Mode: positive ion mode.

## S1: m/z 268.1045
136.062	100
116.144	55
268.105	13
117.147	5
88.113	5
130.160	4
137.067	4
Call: [M+H]+ of C10H13N5O4; probably Adenosine, Nc1ncnc2c1ncn2C1OC(CO)C(O)C1O or a near isomer. Likely class: Purine nucleosides. Eluted at 1.7 min.
Peak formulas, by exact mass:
268.105: C10H14N5O4+ precursor
136.062: C5H6N5+ loss of C5H8O4
Structure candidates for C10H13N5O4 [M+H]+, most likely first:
0.38 Adenosine, Nc1ncnc2c1ncn2C1OC(CO)C(O)C1O
0.62 not listed

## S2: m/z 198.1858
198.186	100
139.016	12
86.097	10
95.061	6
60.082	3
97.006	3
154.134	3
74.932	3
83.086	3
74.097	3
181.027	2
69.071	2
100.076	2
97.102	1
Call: Best ion formula, uncertain: C12H24NO+. This spectrum alone may not be enough to confirm it. Eluted at 1.7 min.

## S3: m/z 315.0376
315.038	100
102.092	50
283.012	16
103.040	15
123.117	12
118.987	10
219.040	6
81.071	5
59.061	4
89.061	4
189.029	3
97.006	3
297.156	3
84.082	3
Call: Best ion formula, uncertain: C7H18NaO8P2+. Eluted at 1.7 min.

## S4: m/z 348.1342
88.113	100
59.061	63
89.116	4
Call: By mass alone: 88.113 C5H14N+, 59.061 C2H7N2+. Eluted at 1.7 min.

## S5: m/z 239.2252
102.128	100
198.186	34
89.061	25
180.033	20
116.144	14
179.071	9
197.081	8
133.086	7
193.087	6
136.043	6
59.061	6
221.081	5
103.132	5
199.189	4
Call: By mass alone: 116.144 C7H18N+, 102.128 C6H16N+, 59.061 C2H7N2+. Eluted at 1.7 min.

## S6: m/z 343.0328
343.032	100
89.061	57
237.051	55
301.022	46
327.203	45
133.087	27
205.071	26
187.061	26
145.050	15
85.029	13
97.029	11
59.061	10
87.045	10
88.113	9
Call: Neutral losses: C2H2O to 301.022. By mass alone: 89.061 C4H9O2+, 88.113 C5H14N+, 87.045 C4H7O2+, 85.029 C4H5O2+, 59.061 C2H7N2+. Eluted at 1.7 min.

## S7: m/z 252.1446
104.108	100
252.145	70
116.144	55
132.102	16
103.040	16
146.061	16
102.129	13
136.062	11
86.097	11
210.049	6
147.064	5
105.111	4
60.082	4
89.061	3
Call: Likely formula C10H22NO6 ([M]+, ion C10H22NO6+). This scan alone may not settle the call. Eluted at 1.7 min.
Peak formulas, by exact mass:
252.145: C10H22NO6+ precursor
136.062: C4H10NO4+ loss of C6H12O2
132.102: C6H14NO2+ loss of C4H8O4
116.144: C7H18N+ loss of C3H4O6
104.108: C5H14NO+ loss of C5H8O5
103.040: C4H7O3+ loss of C6H15NO3
102.129: C6H16N+ loss of C4H6O6
86.097: C5H12N+ loss of C5H10O6
Structure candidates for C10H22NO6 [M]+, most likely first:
0.14 C[N+](C)(C)CCOC(=O)C(O)C(O)C(O)CO (in silico)
0.86 not listed

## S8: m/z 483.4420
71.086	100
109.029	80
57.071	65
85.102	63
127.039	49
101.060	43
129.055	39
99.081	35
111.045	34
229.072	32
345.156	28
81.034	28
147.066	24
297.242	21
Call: Best ion formula, uncertain: C30H59O4+. Eluted at 1.7 min.
Peak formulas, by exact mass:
297.242: C18H33O3+ loss of C12H26O
147.066: C6H11O4+
129.055: C6H9O3+
127.039: C6H7O3+
111.045: C6H7O2+
109.029: C6H5O2+
101.060: C5H9O2+
99.081: C6H11O+
85.102: C6H13+
81.034: C5H5O+
71.086: C5H11+
57.071: C4H9+

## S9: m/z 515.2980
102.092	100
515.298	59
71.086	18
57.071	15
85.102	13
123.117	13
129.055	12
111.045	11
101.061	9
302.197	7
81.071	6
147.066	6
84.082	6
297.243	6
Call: Candidate ion formulas, none certain: C25H43N2O9+ 0.14. By mass alone: 123.117 C9H15+, 85.102 C6H13+, 84.082 C5H10N+, 81.071 C6H9+, 71.086 C5H11+, 57.071 C4H9+. Eluted at 1.7 min.

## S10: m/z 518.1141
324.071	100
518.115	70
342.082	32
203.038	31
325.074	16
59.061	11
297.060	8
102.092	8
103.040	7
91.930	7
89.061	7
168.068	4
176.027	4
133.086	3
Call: Tentatively 1-hydroxymidazolam beta-glucuronide, O=C(O)C1OC(OCc2ncc3n2-c2ccc(Cl)cc2C(c2ccccc2F)=NC3)C(O)C(O)C1O or a related isomer (C24H21ClFN3O7, [M+H]+). Likely class: Benzodiazepines. Eluted at 1.7 min.
Peak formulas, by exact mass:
518.115: C24H22ClFN3O7+ precursor
297.060: C17H11ClFN2+
168.068: C5H11FNO4+
103.040: C4H7O3+
102.092: C5H12NO+
59.061: C2H7N2+
Structure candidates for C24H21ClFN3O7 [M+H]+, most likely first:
0.59 1-hydroxymidazolam beta-glucuronide, O=C(O)C1OC(OCc2ncc3n2-c2ccc(Cl)cc2C(c2ccccc2F)=NC3)C(O)C(O)C1O
0.08 O=C(O)C1OC(OCc2cnc3n2-c2ccc(Cl)cc2C(c2ccccc2F)=NC3)C(O)C(O)C1O
0.07 4-hydroxymidazolam beta-glucuronide, Cc1ncc2n1-c1ccc(Cl)cc1C(c1ccccc1F)=NC2OC1OC(C(=O)O)C(O)C(O)C1O
0.26 not listed

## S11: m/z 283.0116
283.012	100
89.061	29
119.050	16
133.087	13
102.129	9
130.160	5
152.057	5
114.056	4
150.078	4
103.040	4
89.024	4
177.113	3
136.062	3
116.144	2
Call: By mass alone: 103.040 C4H7O3+, 89.061 C4H9O2+, 89.024 C3H5O3+. Eluted at 1.7 min.

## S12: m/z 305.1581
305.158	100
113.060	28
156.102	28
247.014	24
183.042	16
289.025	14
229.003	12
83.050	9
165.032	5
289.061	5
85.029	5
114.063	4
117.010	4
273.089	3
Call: Ion formula C12H26NaO7+; adduct and structure open. This ion alone may not settle the call. Eluted at 1.7 min.

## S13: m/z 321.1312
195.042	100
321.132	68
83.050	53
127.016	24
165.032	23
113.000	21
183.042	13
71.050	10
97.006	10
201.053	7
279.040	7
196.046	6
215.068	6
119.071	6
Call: By mass alone: 119.071 C5H11O3+, 71.050 C4H7O+. Eluted at 1.8 min.

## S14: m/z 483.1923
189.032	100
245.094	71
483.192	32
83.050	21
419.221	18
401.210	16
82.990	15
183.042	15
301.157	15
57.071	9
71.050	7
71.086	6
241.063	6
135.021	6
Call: Likely metal adduct ion. Eluted at 1.8 min.

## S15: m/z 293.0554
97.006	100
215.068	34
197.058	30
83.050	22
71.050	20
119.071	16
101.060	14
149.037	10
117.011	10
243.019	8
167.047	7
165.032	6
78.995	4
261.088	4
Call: Likely formula C7H18O8P2 ([M+H]+, ion C7H19O8P2+). Likely class: Organic phosphonic acids and derivatives. This scan alone may not settle the call. Eluted at 1.8 min.
Peak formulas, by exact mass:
243.019: C6H13O6P2+ loss of CH6O2
197.058: C6H14O5P+ loss of CH5O3P
167.047: C5H12O4P+ loss of C2H7O4P
165.032: C5H10O4P+ loss of C2H9O4P
149.037: C5H10O3P+ loss of C2H9O5P
119.071: C5H11O3+ loss of C2H8O5P2
101.060: C5H9O2+ loss of C2H10O6P2
97.006: CH6O3P+ loss of C6H13O5P
83.050: C5H7O+
71.050: C4H7O+
Structure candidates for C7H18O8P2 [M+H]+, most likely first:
0.37 CP(=O)(O)OCC(CO)(CO)COP(C)(=O)O
0.63 not listed

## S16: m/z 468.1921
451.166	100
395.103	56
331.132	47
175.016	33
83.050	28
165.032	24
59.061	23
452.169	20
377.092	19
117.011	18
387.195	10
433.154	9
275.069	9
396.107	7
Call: Candidate ion formulas, none certain: C23H27ClN7O2+ 0.27; C21H31N3O7P+ 0.12. Neutral losses: NH3 to 451.166. By mass alone: 83.050 C5H7O+, 59.061 C2H7N2+. Eluted at 1.8 min.

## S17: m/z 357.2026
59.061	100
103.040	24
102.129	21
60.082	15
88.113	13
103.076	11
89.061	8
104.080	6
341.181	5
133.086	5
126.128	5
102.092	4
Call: Candidate ion formulas, none certain: C17H29N2O6+ 0.48. By mass alone: 103.040 C4H7O3+, 102.129 C6H16N+, 89.061 C4H9O2+, 88.113 C5H14N+, 60.082 C3H10N+, 59.061 C2H7N2+. Eluted at 1.8 min.

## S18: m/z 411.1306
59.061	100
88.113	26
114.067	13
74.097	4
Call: Candidate ion formulas, none certain: C20H19N4O6+ 0.19. By mass alone: 88.113 C5H14N+, 59.061 C2H7N2+. Eluted at 1.8 min.

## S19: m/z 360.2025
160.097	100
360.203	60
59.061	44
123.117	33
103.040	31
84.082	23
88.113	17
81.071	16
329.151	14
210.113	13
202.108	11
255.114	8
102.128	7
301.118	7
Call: Best ion formula, uncertain: C17H30NO7+. This spectrum alone may not be enough to confirm it. Eluted at 1.8 min.
Peak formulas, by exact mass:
360.203: C17H30NO7+ precursor
210.113: C11H16NO3+ loss of C6H14O4
202.108: C9H16NO4+ loss of C8H14O3
160.097: C7H14NO3+
123.117: C9H15+
103.040: C4H7O3+
81.071: C6H9+

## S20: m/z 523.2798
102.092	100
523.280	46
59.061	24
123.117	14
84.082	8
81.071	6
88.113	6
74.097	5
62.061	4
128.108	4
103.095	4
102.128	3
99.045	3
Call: Candidate ion formulas, none certain: C30H39N2O6+ 0.08. By mass alone: 123.117 C9H15+, 88.113 C5H14N+, 84.082 C5H10N+, 81.071 C6H9+, 59.061 C2H7N2+. Eluted at 1.8 min.

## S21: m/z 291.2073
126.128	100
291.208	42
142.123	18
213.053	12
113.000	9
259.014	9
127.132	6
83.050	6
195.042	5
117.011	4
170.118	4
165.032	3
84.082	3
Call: Likely formula C17H26N2O2 ([M+H]+, ion C17H27N2O2+). Eluted at 1.8 min.
Peak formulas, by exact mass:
291.208: C17H27N2O2+ precursor
170.118: C9H16NO2+ loss of C8H11N
142.123: C8H16NO+ loss of C9H11NO
126.128: C8H16N+ loss of C9H11NO2
83.050: C5H7O+

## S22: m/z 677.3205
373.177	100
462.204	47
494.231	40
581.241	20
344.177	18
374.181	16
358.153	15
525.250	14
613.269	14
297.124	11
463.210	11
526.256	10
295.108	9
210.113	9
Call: Best ion formula, uncertain: C36H45N4O9+. Eluted at 1.8 min.
Peak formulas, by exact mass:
613.269: C34H37N4O7+ loss of C2H8O2
581.241: C33H33N4O6+ loss of C3H12O3
494.231: C27H32N3O6+ loss of C9H13NO3
463.210: C23H31N2O8+
462.204: C26H28N3O5+
373.177: C20H25N2O5+
358.153: C16H24NO8+
344.177: C22H22N3O+
297.124: C17H17N2O3+
295.108: C17H15N2O3+
210.113: C11H16NO3+

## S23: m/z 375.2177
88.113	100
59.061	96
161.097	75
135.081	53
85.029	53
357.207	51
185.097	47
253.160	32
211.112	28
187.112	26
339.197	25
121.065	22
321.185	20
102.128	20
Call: Ion formula C22H31O5+; adduct and structure open. Likely class: Steroids and steroid derivatives. Eluted at 1.8 min.
Peak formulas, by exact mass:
357.207: C22H29O4+ loss of H2O
339.197: C22H27O3+ loss of 2 H2O
321.185: C22H25O2+ loss of 3 H2O
253.160: C18H21O+ loss of C4H10O4
211.112: C15H15O+ loss of C7H16O4
187.112: C13H15O+ loss of C9H16O4
185.097: C13H13O+ loss of C9H18O4
161.097: C11H13O+
135.081: C9H11O+
121.065: C8H9O+
85.029: C4H5O2+

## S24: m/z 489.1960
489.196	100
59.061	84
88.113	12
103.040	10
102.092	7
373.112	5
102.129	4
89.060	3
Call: Ion formula C20H34NaO12+; adduct and structure open. This ion alone may not settle the call. Eluted at 1.8 min.

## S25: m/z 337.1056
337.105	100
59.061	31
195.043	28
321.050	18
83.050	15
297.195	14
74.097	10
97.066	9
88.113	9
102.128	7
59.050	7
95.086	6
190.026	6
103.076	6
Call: Best ion formula, uncertain: C15H22KO6+. This ion alone may not settle the call. Eluted at 1.8 min.

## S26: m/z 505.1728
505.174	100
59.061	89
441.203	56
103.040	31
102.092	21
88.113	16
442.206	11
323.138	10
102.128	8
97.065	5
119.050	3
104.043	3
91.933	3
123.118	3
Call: By mass alone: 103.040 C4H7O3+, 102.128 C6H16N+, 88.113 C5H14N+, 59.061 C2H7N2+. Eluted at 1.9 min.

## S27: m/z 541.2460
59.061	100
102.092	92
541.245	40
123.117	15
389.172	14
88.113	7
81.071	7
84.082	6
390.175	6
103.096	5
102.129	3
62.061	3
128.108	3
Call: By mass alone: 123.117 C9H15+, 88.113 C5H14N+, 84.082 C5H10N+, 81.071 C6H9+, 59.061 C2H7N2+. Eluted at 1.9 min.

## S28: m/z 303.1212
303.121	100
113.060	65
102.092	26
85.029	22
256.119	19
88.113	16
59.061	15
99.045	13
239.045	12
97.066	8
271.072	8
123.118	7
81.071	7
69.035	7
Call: Best ion formula, uncertain: C15H20NaO5+. This ion alone may not settle the call. Eluted at 1.9 min.
Peak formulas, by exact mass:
303.121: C15H20NaO5+ precursor
123.118: C9H15+ loss of C6H5NaO5
113.060: C6H9O2+ loss of C9H11NaO3
99.045: C5H7O2+
97.066: C6H9O+
85.029: C4H5O2+
81.071: C6H9+
69.035: C4H5O+

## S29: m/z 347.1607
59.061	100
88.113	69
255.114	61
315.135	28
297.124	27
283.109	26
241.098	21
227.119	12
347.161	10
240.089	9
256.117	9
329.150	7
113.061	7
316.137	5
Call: Likely formula C18H22N2O5 ([M+H]+, ion C18H23N2O5+). This scan alone may not settle the call. Eluted at 1.9 min.
Peak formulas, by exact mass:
347.161: C18H23N2O5+ precursor
329.150: C18H21N2O4+ loss of H2O
315.135: C17H19N2O4+ loss of CH4O
297.124: C17H17N2O3+ loss of CH6O2
283.109: C16H15N2O3+ loss of C2H8O2
255.114: C15H15N2O2+ loss of C3H8O3
241.098: C14H13N2O2+ loss of C4H10O3
240.089: C11H14NO5+ loss of C7H9N
227.119: C14H15N2O+ loss of C4H8O4
113.061: C6H9O2+
88.113: C5H14N+
59.061: C2H7N2+

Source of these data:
Species: Homo sapiens
MS platform: Q-Exactive
Study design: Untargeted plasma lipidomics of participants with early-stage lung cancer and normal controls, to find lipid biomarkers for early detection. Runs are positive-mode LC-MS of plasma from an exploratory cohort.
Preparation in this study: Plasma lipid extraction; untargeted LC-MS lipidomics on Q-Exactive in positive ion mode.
Material: plasma
Method: positive mode LC-MS, Q-Exactive
Clinical group: early-stage lung cancer
Title: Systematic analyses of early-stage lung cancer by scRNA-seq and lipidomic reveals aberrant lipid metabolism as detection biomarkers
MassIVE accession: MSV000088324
